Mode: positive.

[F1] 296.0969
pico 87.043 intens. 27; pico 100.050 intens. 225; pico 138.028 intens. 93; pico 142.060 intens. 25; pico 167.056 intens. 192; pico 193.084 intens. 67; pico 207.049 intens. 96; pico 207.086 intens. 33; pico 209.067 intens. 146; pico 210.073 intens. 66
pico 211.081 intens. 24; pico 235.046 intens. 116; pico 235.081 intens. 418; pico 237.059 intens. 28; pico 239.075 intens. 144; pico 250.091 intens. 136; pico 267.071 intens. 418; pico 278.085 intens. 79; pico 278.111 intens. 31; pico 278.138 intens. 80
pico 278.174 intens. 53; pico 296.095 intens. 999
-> Small ions: 167.056 C6H7N4O2+, 142.060 C5H8N3O2+, 100.050 C3H6N3O+, 87.043 C4H7O2+. No formula scored well. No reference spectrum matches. It comes off at 117 s.

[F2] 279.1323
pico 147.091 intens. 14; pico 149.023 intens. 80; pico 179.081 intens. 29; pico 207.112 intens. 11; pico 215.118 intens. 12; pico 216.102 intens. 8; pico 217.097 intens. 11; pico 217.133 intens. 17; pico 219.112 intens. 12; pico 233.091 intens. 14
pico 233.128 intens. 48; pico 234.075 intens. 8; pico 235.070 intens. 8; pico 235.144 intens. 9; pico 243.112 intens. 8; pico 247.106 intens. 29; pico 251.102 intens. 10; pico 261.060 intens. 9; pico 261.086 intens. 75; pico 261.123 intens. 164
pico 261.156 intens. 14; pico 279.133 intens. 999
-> Small ions: 147.091 C9H11N2+. No formula scored well. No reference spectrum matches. It comes off at 125 s.

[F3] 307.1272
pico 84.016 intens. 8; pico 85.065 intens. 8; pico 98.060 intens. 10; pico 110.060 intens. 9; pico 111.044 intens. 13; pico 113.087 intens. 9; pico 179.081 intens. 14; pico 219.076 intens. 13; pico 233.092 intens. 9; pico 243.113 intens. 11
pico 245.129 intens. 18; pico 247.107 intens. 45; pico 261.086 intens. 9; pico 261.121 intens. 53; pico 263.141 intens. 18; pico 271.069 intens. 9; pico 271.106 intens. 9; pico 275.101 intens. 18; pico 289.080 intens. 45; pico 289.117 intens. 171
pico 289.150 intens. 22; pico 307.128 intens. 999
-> Small ions: 111.044 C6H7O2+, 110.060 C6H8NO+, 98.060 C5H8NO+. No formula scored well. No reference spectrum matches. It comes off at 126 s.

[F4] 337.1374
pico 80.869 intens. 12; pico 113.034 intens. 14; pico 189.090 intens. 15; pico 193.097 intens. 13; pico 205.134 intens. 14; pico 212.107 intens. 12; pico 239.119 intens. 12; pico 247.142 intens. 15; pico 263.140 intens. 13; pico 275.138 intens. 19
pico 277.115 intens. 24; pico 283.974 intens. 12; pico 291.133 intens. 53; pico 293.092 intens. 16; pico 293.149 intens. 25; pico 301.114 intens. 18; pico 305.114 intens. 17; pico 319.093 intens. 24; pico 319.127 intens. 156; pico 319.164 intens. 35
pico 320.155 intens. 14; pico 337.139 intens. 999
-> Small ions: 113.034 C4H5N2O2+. No formula scored well. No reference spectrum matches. It comes off at 127 s.

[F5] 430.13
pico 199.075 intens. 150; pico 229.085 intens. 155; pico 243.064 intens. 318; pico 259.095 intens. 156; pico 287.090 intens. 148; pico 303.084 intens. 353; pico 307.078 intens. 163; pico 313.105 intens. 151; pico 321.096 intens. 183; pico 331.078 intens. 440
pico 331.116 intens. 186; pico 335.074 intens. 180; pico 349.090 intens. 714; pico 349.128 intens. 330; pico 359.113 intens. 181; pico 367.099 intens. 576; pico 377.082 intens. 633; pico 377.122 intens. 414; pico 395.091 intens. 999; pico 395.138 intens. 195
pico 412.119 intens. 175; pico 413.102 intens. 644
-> No formula scored well. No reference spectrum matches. It comes off at 129 s.

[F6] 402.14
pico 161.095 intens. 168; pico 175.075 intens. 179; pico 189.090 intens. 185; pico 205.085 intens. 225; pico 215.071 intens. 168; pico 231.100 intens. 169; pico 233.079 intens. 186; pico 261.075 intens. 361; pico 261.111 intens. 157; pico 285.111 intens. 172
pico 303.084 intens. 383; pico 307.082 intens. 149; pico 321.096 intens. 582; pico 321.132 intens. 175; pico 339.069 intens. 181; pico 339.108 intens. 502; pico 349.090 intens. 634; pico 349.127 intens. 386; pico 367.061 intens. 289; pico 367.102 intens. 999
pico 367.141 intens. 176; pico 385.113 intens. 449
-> No formula scored well. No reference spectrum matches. It comes off at 129 s.

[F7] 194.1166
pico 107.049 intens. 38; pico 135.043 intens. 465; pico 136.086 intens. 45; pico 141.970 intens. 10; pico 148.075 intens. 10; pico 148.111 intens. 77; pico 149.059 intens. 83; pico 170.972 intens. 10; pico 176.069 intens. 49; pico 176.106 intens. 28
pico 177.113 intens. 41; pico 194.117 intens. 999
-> Small ions: 148.111 C10H14N+, 136.086 C7H10N3+, 107.049 C7H7O+. No formula scored well. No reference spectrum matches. It comes off at 130 s.

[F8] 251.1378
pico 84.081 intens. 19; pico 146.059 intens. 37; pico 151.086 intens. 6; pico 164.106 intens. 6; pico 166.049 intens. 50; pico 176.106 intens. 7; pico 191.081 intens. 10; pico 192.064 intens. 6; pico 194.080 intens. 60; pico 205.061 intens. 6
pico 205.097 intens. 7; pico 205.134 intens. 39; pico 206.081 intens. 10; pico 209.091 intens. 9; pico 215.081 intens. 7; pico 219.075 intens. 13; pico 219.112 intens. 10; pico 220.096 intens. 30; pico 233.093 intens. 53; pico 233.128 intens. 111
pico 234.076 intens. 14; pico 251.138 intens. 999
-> Small ions: 164.106 C10H14NO+, 151.086 C8H11N2O+, 84.081 C5H10N+. Commonly read as 84.081 (lysine or pipecolate immonium), though other structures fit. No formula scored well. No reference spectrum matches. It comes off at 130 s.

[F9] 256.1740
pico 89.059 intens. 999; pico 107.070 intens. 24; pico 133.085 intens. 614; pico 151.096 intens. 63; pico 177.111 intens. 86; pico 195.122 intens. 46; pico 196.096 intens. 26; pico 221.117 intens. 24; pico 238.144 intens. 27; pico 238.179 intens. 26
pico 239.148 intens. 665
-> Small ions: 151.096 C6H15O4+. No formula scored well. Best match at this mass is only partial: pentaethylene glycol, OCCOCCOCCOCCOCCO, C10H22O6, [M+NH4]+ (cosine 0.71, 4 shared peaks). It comes off at 131 s.

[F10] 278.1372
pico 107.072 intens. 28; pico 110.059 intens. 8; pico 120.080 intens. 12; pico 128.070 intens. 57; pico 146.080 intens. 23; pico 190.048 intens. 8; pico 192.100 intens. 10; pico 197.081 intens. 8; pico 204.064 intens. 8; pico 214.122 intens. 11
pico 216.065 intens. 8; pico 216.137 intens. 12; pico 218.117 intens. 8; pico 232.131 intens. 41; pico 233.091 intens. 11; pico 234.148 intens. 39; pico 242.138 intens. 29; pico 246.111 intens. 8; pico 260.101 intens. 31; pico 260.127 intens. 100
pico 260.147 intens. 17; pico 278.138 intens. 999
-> Small ions: 146.080 C6H12NO3+, 128.070 C6H10NO2+, 120.080 C8H10N+, 110.059 C6H8NO+. No formula scored well. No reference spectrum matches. It comes off at 136 s.

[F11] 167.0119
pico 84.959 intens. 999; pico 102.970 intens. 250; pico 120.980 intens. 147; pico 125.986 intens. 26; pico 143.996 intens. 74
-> Likely inorganic or metal-containing ion. (p = 0.80). It comes off at 139 s.

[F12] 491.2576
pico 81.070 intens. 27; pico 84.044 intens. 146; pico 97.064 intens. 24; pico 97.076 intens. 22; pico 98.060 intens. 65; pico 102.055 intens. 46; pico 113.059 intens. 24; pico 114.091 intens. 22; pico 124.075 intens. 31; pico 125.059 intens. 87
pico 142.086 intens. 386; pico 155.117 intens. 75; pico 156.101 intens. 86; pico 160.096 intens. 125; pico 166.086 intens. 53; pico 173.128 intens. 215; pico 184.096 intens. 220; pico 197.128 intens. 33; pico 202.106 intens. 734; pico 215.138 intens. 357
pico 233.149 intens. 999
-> Small ions: 173.128 C8H17N2O2+, 160.096 C7H14NO3+, 156.101 C8H14NO2+, 155.117 C8H15N2O+, 142.086 C7H12NO2+, 125.059 C7H9O2+, 98.060 C5H8NO+, 84.044 C4H6NO+. No formula scored well. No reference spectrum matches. It comes off at 145 s.

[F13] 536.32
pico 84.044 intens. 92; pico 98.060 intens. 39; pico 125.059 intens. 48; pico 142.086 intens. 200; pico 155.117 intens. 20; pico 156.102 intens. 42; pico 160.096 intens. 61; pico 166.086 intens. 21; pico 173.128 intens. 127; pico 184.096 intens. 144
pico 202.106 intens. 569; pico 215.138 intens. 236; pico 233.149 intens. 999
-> Small ions: 173.128 C8H17N2O2+, 142.086 C7H12NO2+, 84.044 C4H6NO+. No formula scored well. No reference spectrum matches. It comes off at 145 s.

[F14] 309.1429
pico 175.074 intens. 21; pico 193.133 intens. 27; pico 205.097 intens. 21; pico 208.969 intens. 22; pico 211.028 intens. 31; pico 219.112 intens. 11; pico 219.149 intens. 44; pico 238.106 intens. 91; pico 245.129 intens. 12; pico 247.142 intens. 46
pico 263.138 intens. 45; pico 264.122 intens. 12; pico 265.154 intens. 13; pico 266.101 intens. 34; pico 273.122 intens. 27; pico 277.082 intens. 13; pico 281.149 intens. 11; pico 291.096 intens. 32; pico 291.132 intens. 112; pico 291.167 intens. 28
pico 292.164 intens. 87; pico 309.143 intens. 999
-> No formula scored well. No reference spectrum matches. It comes off at 148 s.

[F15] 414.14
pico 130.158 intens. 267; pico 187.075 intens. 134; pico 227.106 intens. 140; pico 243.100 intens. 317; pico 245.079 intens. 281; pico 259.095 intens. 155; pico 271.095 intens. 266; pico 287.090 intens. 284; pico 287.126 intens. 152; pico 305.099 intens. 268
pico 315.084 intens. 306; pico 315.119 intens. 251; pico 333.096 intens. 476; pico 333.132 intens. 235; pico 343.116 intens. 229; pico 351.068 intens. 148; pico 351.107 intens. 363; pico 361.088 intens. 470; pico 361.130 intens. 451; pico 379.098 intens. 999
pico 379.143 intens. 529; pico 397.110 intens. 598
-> Small ions: 130.158 C8H20N+. No formula scored well. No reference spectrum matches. It comes off at 150 s.

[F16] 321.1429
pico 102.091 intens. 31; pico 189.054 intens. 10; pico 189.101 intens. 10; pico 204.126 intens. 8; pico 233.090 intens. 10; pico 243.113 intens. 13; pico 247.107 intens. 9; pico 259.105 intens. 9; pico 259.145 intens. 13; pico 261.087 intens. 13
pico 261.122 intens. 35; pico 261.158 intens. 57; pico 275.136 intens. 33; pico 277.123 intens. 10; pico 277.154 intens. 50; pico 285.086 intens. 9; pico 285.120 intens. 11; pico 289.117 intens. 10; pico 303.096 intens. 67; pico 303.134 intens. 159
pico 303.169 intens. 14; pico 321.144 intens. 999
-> Small ions: 102.091 C5H12NO+. No formula scored well. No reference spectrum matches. It comes off at 151 s.

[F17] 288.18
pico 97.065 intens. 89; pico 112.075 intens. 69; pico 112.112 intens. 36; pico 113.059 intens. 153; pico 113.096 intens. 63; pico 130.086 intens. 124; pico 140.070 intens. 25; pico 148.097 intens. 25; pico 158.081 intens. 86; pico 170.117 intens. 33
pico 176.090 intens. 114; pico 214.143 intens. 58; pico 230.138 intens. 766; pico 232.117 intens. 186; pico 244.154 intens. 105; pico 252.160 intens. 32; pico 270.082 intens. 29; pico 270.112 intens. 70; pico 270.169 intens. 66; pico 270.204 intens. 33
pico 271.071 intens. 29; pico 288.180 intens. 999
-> Small ions: 158.081 C7H12NO3+, 130.086 C6H12NO2+, 113.096 C7H13O+, 113.059 C6H9O2+, 112.075 C6H10NO+, 97.065 C6H9O+. No formula scored well. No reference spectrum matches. It comes off at 153 s.

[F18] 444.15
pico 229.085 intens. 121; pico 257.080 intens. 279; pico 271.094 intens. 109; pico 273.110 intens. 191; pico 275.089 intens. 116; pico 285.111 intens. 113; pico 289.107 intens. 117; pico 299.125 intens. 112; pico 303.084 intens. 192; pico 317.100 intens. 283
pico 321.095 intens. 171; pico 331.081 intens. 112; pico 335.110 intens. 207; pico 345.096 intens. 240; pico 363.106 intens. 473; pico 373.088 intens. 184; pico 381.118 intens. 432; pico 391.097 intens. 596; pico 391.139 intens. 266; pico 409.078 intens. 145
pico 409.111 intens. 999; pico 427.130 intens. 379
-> No formula scored well. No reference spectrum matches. It comes off at 153 s.

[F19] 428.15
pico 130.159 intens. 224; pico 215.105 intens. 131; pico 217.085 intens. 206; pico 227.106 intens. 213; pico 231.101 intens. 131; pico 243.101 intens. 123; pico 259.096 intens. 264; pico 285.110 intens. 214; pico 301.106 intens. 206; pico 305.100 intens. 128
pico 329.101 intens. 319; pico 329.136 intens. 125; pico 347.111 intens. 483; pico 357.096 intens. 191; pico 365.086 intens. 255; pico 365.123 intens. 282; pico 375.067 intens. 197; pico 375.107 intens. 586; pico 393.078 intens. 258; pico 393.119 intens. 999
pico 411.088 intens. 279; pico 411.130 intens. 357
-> Small ions: 130.159 C8H20N+. No formula scored well. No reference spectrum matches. It comes off at 154 s.

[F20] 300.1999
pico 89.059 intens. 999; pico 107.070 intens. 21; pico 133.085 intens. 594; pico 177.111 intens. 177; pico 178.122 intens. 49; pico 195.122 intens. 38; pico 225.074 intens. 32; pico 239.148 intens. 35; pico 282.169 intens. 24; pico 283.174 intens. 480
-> Small ions: 89.059 C4H9O2+. Commonly read as 89.059 (polyethylene glycol unit), though other structures fit. No formula scored well. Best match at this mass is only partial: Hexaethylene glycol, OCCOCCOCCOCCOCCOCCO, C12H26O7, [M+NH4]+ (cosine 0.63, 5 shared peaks). It comes off at 157 s.

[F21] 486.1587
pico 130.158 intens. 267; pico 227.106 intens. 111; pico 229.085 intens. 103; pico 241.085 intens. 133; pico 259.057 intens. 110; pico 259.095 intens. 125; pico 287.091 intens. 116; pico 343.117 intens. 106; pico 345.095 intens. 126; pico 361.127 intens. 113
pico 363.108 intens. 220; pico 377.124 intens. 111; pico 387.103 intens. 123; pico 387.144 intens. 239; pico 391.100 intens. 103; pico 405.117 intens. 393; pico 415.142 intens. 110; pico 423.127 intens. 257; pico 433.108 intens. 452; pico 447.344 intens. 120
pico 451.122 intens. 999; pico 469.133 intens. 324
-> Small ions: 130.158 C8H20N+. No formula scored well. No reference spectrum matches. It comes off at 161 s.

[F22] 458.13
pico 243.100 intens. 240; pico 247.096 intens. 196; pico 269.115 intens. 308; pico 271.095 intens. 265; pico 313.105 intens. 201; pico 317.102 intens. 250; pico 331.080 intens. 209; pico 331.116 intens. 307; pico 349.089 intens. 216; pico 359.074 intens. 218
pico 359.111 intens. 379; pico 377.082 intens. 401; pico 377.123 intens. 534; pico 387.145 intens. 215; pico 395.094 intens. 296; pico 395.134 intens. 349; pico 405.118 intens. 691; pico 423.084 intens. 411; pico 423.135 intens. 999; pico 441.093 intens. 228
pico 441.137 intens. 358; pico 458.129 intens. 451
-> No formula scored well. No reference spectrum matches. It comes off at 162 s.

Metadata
Source given for the study: environmental samples
MS platform: Q Exactive
Study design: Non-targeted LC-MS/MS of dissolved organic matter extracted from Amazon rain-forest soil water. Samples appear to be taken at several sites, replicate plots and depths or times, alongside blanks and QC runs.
Setting: Amazon rain-forest soil
Material: soil dissolved organic matter
Extract: solid phase extraction (PPL), methanol
Method: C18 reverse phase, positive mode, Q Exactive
Title: Soil DOM
Repository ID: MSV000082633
